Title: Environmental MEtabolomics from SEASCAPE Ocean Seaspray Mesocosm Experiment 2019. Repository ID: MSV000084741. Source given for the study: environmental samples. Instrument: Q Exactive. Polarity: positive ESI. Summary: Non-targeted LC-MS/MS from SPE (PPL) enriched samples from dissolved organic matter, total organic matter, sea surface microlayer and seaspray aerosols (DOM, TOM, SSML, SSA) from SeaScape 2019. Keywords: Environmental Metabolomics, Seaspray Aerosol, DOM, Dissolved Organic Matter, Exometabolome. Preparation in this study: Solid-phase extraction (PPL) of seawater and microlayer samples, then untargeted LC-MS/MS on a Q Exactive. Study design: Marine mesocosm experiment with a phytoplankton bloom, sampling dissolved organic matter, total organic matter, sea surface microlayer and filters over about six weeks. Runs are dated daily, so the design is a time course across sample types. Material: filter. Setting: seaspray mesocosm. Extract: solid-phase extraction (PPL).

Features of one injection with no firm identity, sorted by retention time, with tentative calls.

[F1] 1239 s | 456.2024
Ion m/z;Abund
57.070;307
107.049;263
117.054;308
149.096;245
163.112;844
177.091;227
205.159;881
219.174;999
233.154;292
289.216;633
Ion C26H34NO2S2+, likely [M+H]+ of C26H33NO2S2; structure open. Confidence 0.73.
Annotated peaks: m/z 57.070 C4H9+ | m/z 107.049 C7H7O+ | m/z 149.096 C10H13O+ | m/z 163.112 C11H15O+ | m/z 177.091 C11H13O2+ | m/z 205.159 C14H21O+ | m/z 219.174 C15H23O+ | m/z 233.154 C15H21O2+ | m/z 289.216 C19H29O2+

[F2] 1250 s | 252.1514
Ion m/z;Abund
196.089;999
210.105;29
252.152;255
Ion C15H23ClN+, likely [M+H]+ of C15H22ClN; structure open. Confidence 0.90.
Annotated peaks: m/z 196.089 C11H15ClN+ loss of C4H8 | m/z 252.152 C15H23ClN+ (precursor)

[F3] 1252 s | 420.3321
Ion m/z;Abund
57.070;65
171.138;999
Ion C22H46NO6+, likely [M+NH4]+ of C22H42O6; structure open. Confidence 0.85.
Possible structures for C22H42O6 [M+NH4]+ (probability): Triethylene glycol bis(2-ethylhexanoate), CCCCC(CC)C(=O)OCCOCCOCCOC(=O)C(CC)CCCC, p=0.30 | CCCC(CCC)C(=O)OCCOCCOCCOC(=O)C(CCC)CCC (in silico), p=0.06 | none of these, p=0.64
Annotated peaks: m/z 57.070 C4H9+ | m/z 171.138 C10H19O2+

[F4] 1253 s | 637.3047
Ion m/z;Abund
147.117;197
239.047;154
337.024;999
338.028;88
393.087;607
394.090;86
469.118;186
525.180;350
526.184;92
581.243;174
Ion C33H51O8P2+, likely [M+H]+ of C33H50O8P2; structure open. Class: Organic phosphoric acids and derivatives. Confidence 0.80.
Possible structures for C33H50O8P2 [M+H]+ (probability): CC(C)(C)c1ccc(OP2(=O)OCC3(CO2)COP(=O)(Oc2ccc(C(C)(C)C)cc2C(C)(C)C)OC3)c(C(C)(C)C)c1, p=0.48 | none of these, p=0.52
Annotated peaks: m/z 147.117 C11H15+ | m/z 239.047 C11H12O4P+ | m/z 337.024 C11H15O8P2+ | m/z 393.087 C15H23O8P2+ | m/z 469.118 C21H27O8P2+ | m/z 525.180 C25H35O8P2+ | m/z 581.243 C29H43O8P2+ loss of C4H8

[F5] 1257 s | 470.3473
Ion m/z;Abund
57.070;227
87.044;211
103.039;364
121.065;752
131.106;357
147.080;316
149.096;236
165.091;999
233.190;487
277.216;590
Candidate ion formulas, none certain: C26H48NO6+, score 0.70. Assuming C26H48NO6+: fragments: 277.216 C18H29O2+, 233.190 C16H25O+, 165.091 C10H13O2+, 149.096 C10H13O+, 147.080 C10H11O+, 131.106 C7H15O2+, 121.065 C8H9O+, 103.039 C4H7O3+, 87.044 C4H7O2+, 57.070 C4H9+.

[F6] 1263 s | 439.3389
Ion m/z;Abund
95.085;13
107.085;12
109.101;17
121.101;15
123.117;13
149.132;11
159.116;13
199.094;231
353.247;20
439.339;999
Fragments with one fitting formula: 123.117 C9H15+, 109.101 C8H13+, 107.085 C8H11+, 95.085 C7H11+.

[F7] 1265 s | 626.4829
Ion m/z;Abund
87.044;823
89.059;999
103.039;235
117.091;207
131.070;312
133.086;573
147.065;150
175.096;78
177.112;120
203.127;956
Candidate ion formulas, none certain: C32H68NO10+, score 0.12. Fragments with one fitting formula: 147.065 C6H11O4+, 133.086 C6H13O3+, 131.070 C6H11O3+, 117.091 C6H13O2+, 103.039 C4H7O3+, 89.059 C4H9O2+, 87.044 C4H7O2+. Commonly read as 133.086 (polyethylene glycol unit), 89.059 (polyethylene glycol unit), though other structures fit.

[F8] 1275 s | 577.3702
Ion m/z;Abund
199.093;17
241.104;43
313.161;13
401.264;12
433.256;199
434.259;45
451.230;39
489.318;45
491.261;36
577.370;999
Ion C31H54NaO8+, likely [M+Na]+ of C31H54O8; structure open. Class: Phenol ethers. Another ion of the same compound would help confirm this. Confidence 0.79.
Annotated peaks: m/z 199.093 C8H16NaO4+ | m/z 241.104 C10H18NaO5+ | m/z 313.161 C14H26NaO6+ | m/z 433.256 C23H38NaO6+ | m/z 451.230 C22H36NaO8+ | m/z 489.318 C27H46NaO6+ loss of C4H8O2 | m/z 491.261 C25H40NaO8+ loss of C6H14 | m/z 577.370 C31H54NaO8+ (precursor)

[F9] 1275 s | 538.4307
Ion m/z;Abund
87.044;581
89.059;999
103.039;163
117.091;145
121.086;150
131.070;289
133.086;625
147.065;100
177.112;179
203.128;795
Ion formula probably C28H60NO8+. This spectrum alone may not be enough to confirm it. Confidence 0.65.
Possible structures for C28H56O8 [M+NH4]+ (probability): CCCCCCCCCCCCCCCC(=O)OCCOCCOCCOCCOCCOCCO, p=0.33 | none of these, p=0.67
Annotated peaks: m/z 87.044 C4H7O2+ | m/z 103.039 C4H7O3+ | m/z 117.091 C6H13O2+ | m/z 121.086 C5H13O3+ | m/z 131.070 C6H11O3+ | m/z 147.065 C6H11O4+ | m/z 203.128 C10H19O4+

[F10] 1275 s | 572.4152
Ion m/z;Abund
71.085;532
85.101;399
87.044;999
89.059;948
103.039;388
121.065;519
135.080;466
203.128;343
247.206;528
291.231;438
Ion C31H58NO8+, likely [M+NH4]+ of C31H54O8; structure open. Class: Phenol ethers. Confidence 0.87.
Annotated peaks: m/z 71.085 C5H11+ | m/z 85.101 C6H13+ | m/z 87.044 C4H7O2+ | m/z 103.039 C4H7O3+ | m/z 121.065 C8H9O+ | m/z 135.080 C9H11O+ | m/z 203.128 C10H19O4+ | m/z 247.206 C17H27O+ | m/z 291.231 C19H31O2+

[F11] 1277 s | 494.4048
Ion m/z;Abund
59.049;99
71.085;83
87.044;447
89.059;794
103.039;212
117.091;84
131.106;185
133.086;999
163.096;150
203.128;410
Ion formula probably C26H56NO7+. This spectrum alone may not be enough to confirm it. Confidence 0.56.
Annotated peaks: m/z 59.049 C3H7O+ | m/z 71.085 C5H11+ | m/z 87.044 C4H7O2+ | m/z 103.039 C4H7O3+ | m/z 117.091 C6H13O2+ | m/z 131.106 C7H15O2+ | m/z 163.096 C7H15O4+ | m/z 203.128 C10H19O4+

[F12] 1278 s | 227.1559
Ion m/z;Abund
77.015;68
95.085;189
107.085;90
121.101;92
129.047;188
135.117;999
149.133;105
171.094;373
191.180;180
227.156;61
Ion formula probably C14H24Cl+. Confidence 0.66.
Annotated peaks: m/z 77.015 C3H6Cl+ | m/z 95.085 C7H11+ | m/z 107.085 C8H11+ | m/z 121.101 C9H13+ | m/z 129.047 C7H10Cl+ loss of C7H14 | m/z 135.117 C10H15+ loss of C4H9Cl | m/z 149.133 C11H17+ loss of C3H7Cl | m/z 171.094 C10H16Cl+ loss of C4H8 | m/z 191.180 C14H23+ loss of HCl | m/z 227.156 C14H24Cl+ (precursor)

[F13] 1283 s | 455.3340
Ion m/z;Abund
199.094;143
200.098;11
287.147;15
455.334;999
Ion formula probably C24H48NaO6+. Confidence 0.90.
Annotated peaks: m/z 199.094 C8H16NaO4+ | m/z 287.147 C12H24NaO6+ | m/z 455.334 C24H48NaO6+ (precursor)

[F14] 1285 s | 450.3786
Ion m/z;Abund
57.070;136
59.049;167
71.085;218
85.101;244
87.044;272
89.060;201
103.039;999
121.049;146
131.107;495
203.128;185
Ion formula probably C24H52NO6+. Another ion of the same compound would help confirm this. Confidence 0.77.
Annotated peaks: m/z 57.070 C4H9+ | m/z 59.049 C3H7O+ | m/z 71.085 C5H11+ | m/z 85.101 C6H13+ | m/z 87.044 C4H7O2+ | m/z 103.039 C4H7O3+ | m/z 121.049 C4H9O4+ | m/z 131.107 C7H15O2+ | m/z 203.128 C10H19O4+

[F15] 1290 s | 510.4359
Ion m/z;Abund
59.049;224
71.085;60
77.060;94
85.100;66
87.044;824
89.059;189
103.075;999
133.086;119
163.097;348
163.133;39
Ion C27H60NO7+, likely [M+NH4]+ of C27H56O7; structure open. Class: Organooxygen compounds. Confidence 0.84.
Annotated peaks: m/z 59.049 C3H7O+ | m/z 71.085 C5H11+ | m/z 77.060 C3H9O2+ | m/z 85.100 C6H13+ | m/z 87.044 C4H7O2+ | m/z 103.075 C5H11O2+ | m/z 163.097 C7H15O4+

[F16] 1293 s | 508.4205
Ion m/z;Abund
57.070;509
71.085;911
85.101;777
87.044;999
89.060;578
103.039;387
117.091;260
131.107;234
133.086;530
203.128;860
Ion C27H58NO7+, likely [M+NH4]+ of C27H54O7; structure open. Confidence 0.82.
Annotated peaks: m/z 57.070 C4H9+ | m/z 71.085 C5H11+ | m/z 85.101 C6H13+ | m/z 87.044 C4H7O2+ | m/z 103.039 C4H7O3+ | m/z 117.091 C6H13O2+ | m/z 131.107 C7H15O2+ | m/z 203.128 C10H19O4+

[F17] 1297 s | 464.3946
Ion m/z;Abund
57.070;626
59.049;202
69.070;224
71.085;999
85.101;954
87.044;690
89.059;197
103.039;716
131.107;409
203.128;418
Candidate ion formulas, none certain: C25H54NO6+, score 0.84. Top candidate: [M+NH4]+ of C25H50O6. Assuming C25H54NO6+: assigned ions: 203.128 C10H19O4+, 131.107 C7H15O2+, 103.039 C4H7O3+, 87.044 C4H7O2+, 85.101 C6H13+, 71.085 C5H11+, 69.070 C5H9+, 59.049 C3H7O+, 57.070 C4H9+.

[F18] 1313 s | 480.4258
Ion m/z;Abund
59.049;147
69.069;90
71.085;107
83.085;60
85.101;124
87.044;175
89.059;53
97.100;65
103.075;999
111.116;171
Ion formula probably C26H58NO6+. Confidence 0.67.
Annotated peaks: m/z 59.049 C3H7O+ | m/z 69.069 C5H9+ | m/z 71.085 C5H11+ | m/z 83.085 C6H11+ | m/z 85.101 C6H13+ | m/z 87.044 C4H7O2+ | m/z 97.100 C7H13+ | m/z 103.075 C5H11O2+ | m/z 111.116 C8H15+

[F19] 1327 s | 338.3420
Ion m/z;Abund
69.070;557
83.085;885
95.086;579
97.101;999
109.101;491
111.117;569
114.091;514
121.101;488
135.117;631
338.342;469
Ion C22H44NO+, likely [M+H]+ of C22H43NO; structure open. Class: Fatty Acyls. Confidence 0.97.
Annotated peaks: m/z 69.070 C5H9+ | m/z 83.085 C6H11+ | m/z 95.086 C7H11+ | m/z 97.101 C7H13+ | m/z 109.101 C8H13+ | m/z 111.117 C8H15+ | m/z 114.091 C6H12NO+ | m/z 121.101 C9H13+ | m/z 135.117 C10H15+ | m/z 338.342 C22H44NO+ (precursor)

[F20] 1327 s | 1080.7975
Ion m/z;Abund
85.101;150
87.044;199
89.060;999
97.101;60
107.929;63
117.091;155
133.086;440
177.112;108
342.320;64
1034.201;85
Ion C54H114NO19+, likely [M+NH4]+ of C54H110O19; structure open. Class: Organooxygen compounds. Confidence 0.84.
Possible structures for C54H110O19 [M+NH4]+ (probability): CCCCCCCCCCCCCCCCCCOCCOCCOCCOCCOCCOCCOCCOCCOCCOCCOCCOCCOCCOCCOCCOCCOCCOCCO, p=0.48 | none of these, p=0.52
Annotated peaks: m/z 85.101 C6H13+ | m/z 87.044 C4H7O2+ | m/z 89.060 C4H9O2+ | m/z 97.101 C7H13+ | m/z 117.091 C6H13O2+ | m/z 133.086 C6H13O3+ | m/z 177.112 C8H17O4+

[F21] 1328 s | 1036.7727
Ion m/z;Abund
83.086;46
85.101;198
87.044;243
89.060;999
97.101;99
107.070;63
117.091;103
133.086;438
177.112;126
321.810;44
Ion C52H110NO18+, likely [M+NH4]+ of C52H106O18; structure open. Confidence 0.80.
Possible structures for C52H106O18 [M+NH4]+ (probability): CCCCCCCCCCCCCCCCCCOCCOCCOCCOCCOCCOCCOCCOCCOCCOCCOCCOCCOCCOCCOCCOCCOCCO, p=0.48 | none of these, p=0.52
Annotated peaks: m/z 83.086 C6H11+ | m/z 85.101 C6H13+ | m/z 87.044 C4H7O2+ | m/z 89.060 C4H9O2+ | m/z 97.101 C7H13+ | m/z 107.070 C4H11O3+ | m/z 117.091 C6H13O2+ | m/z 133.086 C6H13O3+ | m/z 177.112 C8H17O4+

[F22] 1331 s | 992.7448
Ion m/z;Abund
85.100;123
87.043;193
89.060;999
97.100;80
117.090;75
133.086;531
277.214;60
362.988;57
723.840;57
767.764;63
Fragments with one fitting formula: 133.086 C6H13O3+, 89.060 C4H9O2+. Commonly read as 133.086 (polyethylene glycol unit), 89.060 (polyethylene glycol unit), though other structures fit.

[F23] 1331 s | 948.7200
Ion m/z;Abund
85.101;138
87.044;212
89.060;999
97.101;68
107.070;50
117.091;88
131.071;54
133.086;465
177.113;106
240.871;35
Ion C48H102NO16+, likely [M+NH4]+ of C48H98O16; structure open. Confidence 0.86.
Possible structures for C48H98O16 [M+NH4]+ (probability): CCCCCCCCCCCCCCCCCCOCCOCCOCCOCCOCCOCCOCCOCCOCCOCCOCCOCCOCCOCCOCCO, p=0.48 | none of these, p=0.52
Annotated peaks: m/z 85.101 C6H13+ | m/z 87.044 C4H7O2+ | m/z 89.060 C4H9O2+ | m/z 97.101 C7H13+ | m/z 107.070 C4H11O3+ | m/z 117.091 C6H13O2+ | m/z 131.071 C6H11O3+ | m/z 133.086 C6H13O3+ | m/z 177.113 C8H17O4+

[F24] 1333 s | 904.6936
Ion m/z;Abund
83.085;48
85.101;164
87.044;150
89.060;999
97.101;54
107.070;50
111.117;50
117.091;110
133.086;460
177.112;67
Ion C46H98NO15+, likely [M+NH4]+ of C46H94O15; structure open. Class: Organooxygen compounds. Confidence 0.86.
Possible structures for C46H94O15 [M+NH4]+ (probability): CCCCCCCCCCCCCCCCCCOCCOCCOCCOCCOCCOCCOCCOCCOCCOCCOCCOCCOCCOCCO, p=0.48 | none of these, p=0.52
Annotated peaks: m/z 83.085 C6H11+ | m/z 85.101 C6H13+ | m/z 87.044 C4H7O2+ | m/z 89.060 C4H9O2+ | m/z 97.101 C7H13+ | m/z 107.070 C4H11O3+ | m/z 111.117 C8H15+ | m/z 117.091 C6H13O2+ | m/z 133.086 C6H13O3+ | m/z 177.112 C8H17O4+

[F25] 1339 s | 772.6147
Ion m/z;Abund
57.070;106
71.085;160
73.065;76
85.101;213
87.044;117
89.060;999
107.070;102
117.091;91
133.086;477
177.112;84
Tentatively CCCCCCCCCCCCCCCCCCOCCOCCOCCOCCOCCOCCOCCOCCOCCOCCOCCO or a related isomer (C40H82O12, [M+NH4]+). Class: Organooxygen compounds. Confidence 0.57.
Possible structures for C40H82O12 [M+NH4]+ (probability): CCCCCCCCCCCCCCCCCCOCCOCCOCCOCCOCCOCCOCCOCCOCCOCCOCCO, p=0.57 | none of these, p=0.43
Annotated peaks: m/z 57.070 C4H9+ | m/z 71.085 C5H11+ | m/z 73.065 C4H9O+ | m/z 85.101 C6H13+ | m/z 87.044 C4H7O2+ | m/z 89.060 C4H9O2+ | m/z 107.070 C4H11O3+ | m/z 117.091 C6H13O2+ | m/z 133.086 C6H13O3+ | m/z 177.112 C8H17O4+

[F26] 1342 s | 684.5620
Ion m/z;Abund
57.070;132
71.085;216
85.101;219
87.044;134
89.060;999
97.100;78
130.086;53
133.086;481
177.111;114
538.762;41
Tentatively CCCCCCCCCCCCCCCCCCOCCOCCOCCOCCOCCOCCOCCOCCOCCO or a related isomer (C36H74O10, [M+NH4]+). Class: Organooxygen compounds. Confidence 0.53.
Possible structures for C36H74O10 [M+NH4]+ (probability): CCCCCCCCCCCCCCCCCCOCCOCCOCCOCCOCCOCCOCCOCCOCCO, p=0.53 | none of these, p=0.47
Annotated peaks: m/z 57.070 C4H9+ | m/z 71.085 C5H11+ | m/z 85.101 C6H13+ | m/z 87.044 C4H7O2+ | m/z 97.100 C7H13+

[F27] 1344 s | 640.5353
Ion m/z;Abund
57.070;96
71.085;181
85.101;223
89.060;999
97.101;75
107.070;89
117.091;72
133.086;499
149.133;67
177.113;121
Tentatively CCCCCCCCCCCCCCCCCCOCCOCCOCCOCCOCCOCCOCCOCCO or a related isomer (C34H70O9, [M+NH4]+). Class: Organooxygen compounds. Confidence 0.59.
Possible structures for C34H70O9 [M+NH4]+ (probability): CCCCCCCCCCCCCCCCCCOCCOCCOCCOCCOCCOCCOCCOCCO, p=0.59 | none of these, p=0.41
Annotated peaks: m/z 57.070 C4H9+ | m/z 71.085 C5H11+ | m/z 85.101 C6H13+ | m/z 97.101 C7H13+ | m/z 107.070 C4H11O3+ | m/z 117.091 C6H13O2+ | m/z 149.133 C11H17+

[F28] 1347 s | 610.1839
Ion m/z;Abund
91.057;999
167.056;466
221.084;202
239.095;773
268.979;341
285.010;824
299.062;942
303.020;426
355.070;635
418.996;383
Likely siloxane background ion. Confidence 0.95.

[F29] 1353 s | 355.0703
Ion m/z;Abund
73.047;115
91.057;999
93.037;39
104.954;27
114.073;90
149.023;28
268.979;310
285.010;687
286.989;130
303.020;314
Likely siloxane background ion. Confidence 0.95.

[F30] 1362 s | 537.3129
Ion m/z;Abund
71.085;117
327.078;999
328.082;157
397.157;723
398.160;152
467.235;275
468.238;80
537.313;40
Tentatively tris[4-(2-methylbutan-2-yl)phenyl] phosphate, CCC(C)(C)c1ccc(OP(=O)(Oc2ccc(C(C)(C)CC)cc2)Oc2ccc(C(C)(C)CC)cc2)cc1 or a related isomer (C33H45O4P, [M+H]+). Confidence 0.50.
Possible structures for C33H45O4P [M+H]+ (probability): tris[4-(2-methylbutan-2-yl)phenyl] phosphate, CCC(C)(C)c1ccc(OP(=O)(Oc2ccc(C(C)(C)CC)cc2)Oc2ccc(C(C)(C)CC)cc2)cc1, p=0.42 | tris[2-(2-methylbutan-2-yl)phenyl] phosphate, CCC(C)(C)c1ccccc1OP(=O)(Oc1ccccc1C(C)(C)CC)Oc1ccccc1C(C)(C)CC, p=0.10 | none of these, p=0.48
Annotated peaks: m/z 71.085 C5H11+ | m/z 327.078 C18H16O4P+ | m/z 397.157 C23H26O4P+ | m/z 467.235 C28H36O4P+ loss of C5H10 | m/z 537.313 C33H46O4P+ (precursor)
